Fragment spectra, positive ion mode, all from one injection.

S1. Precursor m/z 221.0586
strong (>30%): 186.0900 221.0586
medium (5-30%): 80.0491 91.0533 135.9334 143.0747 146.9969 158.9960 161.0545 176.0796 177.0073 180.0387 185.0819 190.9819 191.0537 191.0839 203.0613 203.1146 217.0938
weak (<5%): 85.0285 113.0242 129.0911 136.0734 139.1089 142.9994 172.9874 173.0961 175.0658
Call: Best ion formula, uncertain: C10H10ClN4+. Retention 77 s.

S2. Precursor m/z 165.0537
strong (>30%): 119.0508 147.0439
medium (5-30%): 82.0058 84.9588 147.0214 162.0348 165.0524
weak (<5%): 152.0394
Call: The ion is C9H9O3+. Likely class: Cinnamic acids and derivatives. A better scan would help confirm this. Confidence 0.95. Retention 88 s.
Annotated peaks: 147.0439 = C9H7O2+ (H2O lost) | 165.0524 = C9H9O3+ (precursor)

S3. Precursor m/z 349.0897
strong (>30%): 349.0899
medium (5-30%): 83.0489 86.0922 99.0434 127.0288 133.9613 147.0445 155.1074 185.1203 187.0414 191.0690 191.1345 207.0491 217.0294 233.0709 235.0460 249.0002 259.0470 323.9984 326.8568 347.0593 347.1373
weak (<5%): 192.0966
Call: Best ion formula, uncertain: C15H18NaO8+. A better scan would help confirm this. Retention 89 s.

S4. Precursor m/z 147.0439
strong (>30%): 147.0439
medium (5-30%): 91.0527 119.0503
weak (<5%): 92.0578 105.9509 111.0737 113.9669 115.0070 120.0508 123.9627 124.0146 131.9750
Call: The ion is C9H7O2+. A better scan would help confirm this. Retention 92 s.

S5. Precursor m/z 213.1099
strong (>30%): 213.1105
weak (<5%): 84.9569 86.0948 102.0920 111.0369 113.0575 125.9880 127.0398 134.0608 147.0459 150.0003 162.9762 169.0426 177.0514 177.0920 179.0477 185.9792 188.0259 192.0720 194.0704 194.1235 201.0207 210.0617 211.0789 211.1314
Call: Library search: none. Formula: undetermined. Retention 96 s.

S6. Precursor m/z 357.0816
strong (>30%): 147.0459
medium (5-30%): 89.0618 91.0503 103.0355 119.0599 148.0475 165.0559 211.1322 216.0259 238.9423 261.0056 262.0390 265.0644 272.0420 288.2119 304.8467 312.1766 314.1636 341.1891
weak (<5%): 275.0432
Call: The ion is C15H17O10+. A better scan would help confirm this. Much of the strong signal is not assigned to this ion. Retention 96 s.

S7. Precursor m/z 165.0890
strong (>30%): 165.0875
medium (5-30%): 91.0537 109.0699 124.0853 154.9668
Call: Best ion formula, uncertain: C8H14NaO2+. Retention 104 s.

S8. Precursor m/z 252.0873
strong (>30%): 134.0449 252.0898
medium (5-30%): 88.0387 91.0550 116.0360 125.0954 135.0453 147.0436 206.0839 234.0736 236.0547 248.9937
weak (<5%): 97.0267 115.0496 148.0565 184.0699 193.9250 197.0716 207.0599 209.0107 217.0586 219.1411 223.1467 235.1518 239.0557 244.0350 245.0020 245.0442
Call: [M+H]+ of C12H13NO5, probably Phenylacetylaspartic acid, O=C(O)CC(NC(=O)Cc1ccccc1)C(=O)O. Likely class: Carboxylic acids and derivatives. Confidence 0.87. Retention 105 s.
Structure candidates for C12H13NO5 [M+H]+, most likely first: Phenylacetylaspartic acid, O=C(O)CC(NC(=O)Cc1ccccc1)C(=O)O 0.87 | none of these 0.13
Annotated peaks: 88.0387 = C3H6NO2+ | 91.0550 = C7H7+ benzyl/tropylium | 134.0449 = C4H8NO4+ (piece *NC(CC(=O)O)C(=O)O) | 147.0436 = C9H7O2+ | 234.0736 = C12H12NO4+ (H2O lost) | 236.0547 = C11H10NO5+ (CH4 lost)

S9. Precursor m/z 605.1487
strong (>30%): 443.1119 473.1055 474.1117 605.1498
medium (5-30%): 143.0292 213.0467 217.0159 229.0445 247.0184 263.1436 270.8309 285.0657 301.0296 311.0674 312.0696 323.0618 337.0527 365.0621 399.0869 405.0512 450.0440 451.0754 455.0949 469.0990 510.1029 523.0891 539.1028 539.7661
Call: Best ion formula, uncertain: C26H30NaO15+. A better scan would help confirm this. Confidence 0.79. Retention 107 s.
Annotated peaks: 229.0445 = C11H10NaO4+ | 263.1436 = C19H19O+ | 323.0618 = C11H15O11+ | 365.0621 = C18H14NaO7+ | 469.0990 = C20H21O13+ | 605.1498 = C26H30NaO15+ (precursor)

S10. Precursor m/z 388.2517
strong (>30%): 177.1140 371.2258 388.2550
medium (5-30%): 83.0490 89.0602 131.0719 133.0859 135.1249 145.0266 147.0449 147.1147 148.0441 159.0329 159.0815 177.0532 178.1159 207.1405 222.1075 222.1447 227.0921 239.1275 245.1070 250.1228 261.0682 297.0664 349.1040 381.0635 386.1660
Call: The ion is C16H38NO9+. A better scan would help confirm this. Confidence 0.95. Retention 109 s.
Annotated peaks: 83.0490 = C5H7O+ | 89.0602 = C4H9O2+ | 133.0859 = C6H13O3+ | 147.0449 = C9H7O2+ | 177.0532 = C10H9O3+ | 371.2258 = C16H35O9+ (NH3 lost) | 388.2550 = C16H38NO9+ (precursor)

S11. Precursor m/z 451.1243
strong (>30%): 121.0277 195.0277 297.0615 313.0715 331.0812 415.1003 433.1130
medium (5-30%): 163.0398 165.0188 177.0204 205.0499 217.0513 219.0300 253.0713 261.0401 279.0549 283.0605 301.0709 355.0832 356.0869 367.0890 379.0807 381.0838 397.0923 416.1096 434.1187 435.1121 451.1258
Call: C21H23O11+; most likely C21H22O11 as [M+H]+. No structure assigned. A better scan would help confirm this. Confidence 0.71. Retention 112 s.
Structure candidates for C21H22O11 [M+H]+, most likely first: 6C-glucosyl-2-hydroxynaringenin, O=C(CC(=O)c1c(O)cc(O)c(C2OC(CO)C(O)C(O)C2O)c1O)c1ccc(O)cc1 0.12 | Eriodictyol-8-glucoside, O=C1CC(c2ccc(O)c(O)c2)Oc2c1c(O)cc(O)c2C1OC(CO)C(O)C(O)C1O 0.04 | O=C1CC(c2ccc(O)c(O)c2)Oc2cc(O)c(C3OC(CO)C(O)C(O)C3O)c(O)c21 0.03 | none of these 0.81
Annotated peaks: 121.0277 = C7H5O2+ | 163.0398 = C9H7O3+ | 165.0188 = C8H5O4+ | 195.0277 = C9H7O5+ | 205.0499 = C11H9O4+ | 219.0300 = C11H7O5+ | 253.0713 = C12H13O6+ | 261.0401 = C13H9O6+ | 283.0605 = C16H11O5+ | 297.0615 = C13H13O8+ | 301.0709 = C16H13O6+ | 313.0715 = C17H13O6+ | 331.0812 = C17H15O7+ | 355.0832 = C19H15O7+ (C2H8O4 lost) | 379.0807 = C21H15O7+ (H8O4 lost) | 397.0923 = C21H17O8+ (3 H2O lost) | 415.1003 = C21H19O9+ (2 H2O lost) | 433.1130 = C21H21O10+ (H2O lost) | 451.1258 = C21H23O11+ (precursor)

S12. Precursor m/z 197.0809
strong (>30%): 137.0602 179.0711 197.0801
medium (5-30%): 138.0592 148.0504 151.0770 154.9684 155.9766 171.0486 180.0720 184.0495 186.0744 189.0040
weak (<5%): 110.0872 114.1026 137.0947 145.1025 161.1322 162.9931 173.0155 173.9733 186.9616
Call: C10H13O4+; most likely C10H12O4 as [M+H]+. No structure assigned. A better scan would help confirm this. Confidence 0.85. Retention 113 s.
Structure candidates for C10H12O4 [M+H]+, most likely first: 4Hydroxy3MEthoxyPhenylPropionic acid, COc1cc(CCC(=O)O)ccc1O 0.24 | none of these 0.76
Annotated peaks: 137.0602 = C8H9O2+ (C2H4O2 lost) | 179.0711 = C10H11O3+ (H2O lost) | 197.0801 = C10H13O4+ (precursor)

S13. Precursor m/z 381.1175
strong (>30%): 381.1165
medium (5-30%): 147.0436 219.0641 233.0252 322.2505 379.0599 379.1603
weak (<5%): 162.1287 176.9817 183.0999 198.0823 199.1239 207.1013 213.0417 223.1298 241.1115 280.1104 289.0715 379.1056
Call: Best ion formula, uncertain: C16H22NaO9+. A better scan would help confirm this. Retention 115 s.

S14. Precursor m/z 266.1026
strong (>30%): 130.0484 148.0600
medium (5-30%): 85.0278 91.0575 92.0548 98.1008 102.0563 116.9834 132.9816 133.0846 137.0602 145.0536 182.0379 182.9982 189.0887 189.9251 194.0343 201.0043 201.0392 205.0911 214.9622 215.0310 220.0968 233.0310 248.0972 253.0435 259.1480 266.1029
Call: C13H16NO5+; most likely C13H15NO5 as [M+H]+. No structure assigned. Confidence 0.87. Retention 115 s.
Structure candidates for C13H15NO5 [M+H]+, most likely first: N-Phenylacetylglutamic acid, O=C(O)CCC(NC(=O)Cc1ccccc1)C(=O)O 0.22 | none of these 0.78
Annotated peaks: 85.0278 = C4H5O2+ | 130.0484 = C5H8NO3+ | 137.0602 = C8H9O2+ | 148.0600 = C5H10NO4+ | 220.0968 = C12H14NO3+ (CH2O2 lost) | 266.1029 = C13H16NO5+ (precursor)

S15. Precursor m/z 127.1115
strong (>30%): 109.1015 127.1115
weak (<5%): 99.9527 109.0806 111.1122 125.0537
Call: C8H15O+; most likely C8H14O as [M+H]+. No structure assigned. Confidence 0.89. Retention 116 s.
Annotated peaks: 109.1015 = C8H13+ (H2O lost) | 127.1115 = C8H15O+ (precursor)

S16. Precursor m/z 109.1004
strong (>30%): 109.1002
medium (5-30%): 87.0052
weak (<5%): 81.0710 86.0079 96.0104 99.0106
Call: The ion is C8H13+. A better scan would help confirm this. Retention 117 s.

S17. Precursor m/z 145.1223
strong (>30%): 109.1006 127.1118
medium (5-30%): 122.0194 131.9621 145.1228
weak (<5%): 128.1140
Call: C8H17O2+; most likely C8H16O2 as [M+H]+. No structure assigned. Confidence 0.86. Retention 120 s.
Structure candidates for C8H16O2 [M+H]+, most likely first: Tetrahydro-2,5-dimethyl-2H-pyranmethanol, CC1CCC(C)(CO)OC1 0.13 | none of these 0.87
Annotated peaks: 109.1006 = C8H13+ (2 H2O lost) | 127.1118 = C8H15O+ (H2O lost) | 145.1228 = C8H17O2+ (precursor)

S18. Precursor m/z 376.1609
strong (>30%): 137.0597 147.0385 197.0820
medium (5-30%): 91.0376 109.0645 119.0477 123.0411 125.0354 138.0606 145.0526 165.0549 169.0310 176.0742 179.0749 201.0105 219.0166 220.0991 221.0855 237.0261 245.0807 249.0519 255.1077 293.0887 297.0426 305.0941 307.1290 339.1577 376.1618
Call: C16H26NO9+; most likely C16H22O9 as [M+NH4]+. No structure assigned. Confidence 0.82. Retention 120 s.
Annotated peaks: 91.0376 = C3H7O3+ | 109.0645 = C7H9O+ | 119.0477 = C8H7O+ | 137.0597 = C8H9O2+ | 165.0549 = C9H9O3+ | 197.0820 = C10H13O4+ | 245.0807 = C14H13O4+ | 255.1077 = C9H19O8+ | 376.1618 = C16H26NO9+ (precursor)

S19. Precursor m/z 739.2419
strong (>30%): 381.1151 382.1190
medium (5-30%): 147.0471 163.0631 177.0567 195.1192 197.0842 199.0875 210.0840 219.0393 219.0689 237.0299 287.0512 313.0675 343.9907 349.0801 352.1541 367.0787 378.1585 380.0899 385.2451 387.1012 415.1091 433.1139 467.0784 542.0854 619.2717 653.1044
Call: Best ion formula, uncertain: C32H44NaO18+. Confidence 0.61. Retention 120 s.
Annotated peaks: 219.0393 = C13H8NaO2+ | 287.0512 = C13H12NaO6+ | 385.2451 = C17H37O9+ | 415.1091 = C14H23O14+

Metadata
Source: Citrus medica
Acquired on: maXis 4G
Extract: ethanol
Strain: Citron
Material: leaf
Project: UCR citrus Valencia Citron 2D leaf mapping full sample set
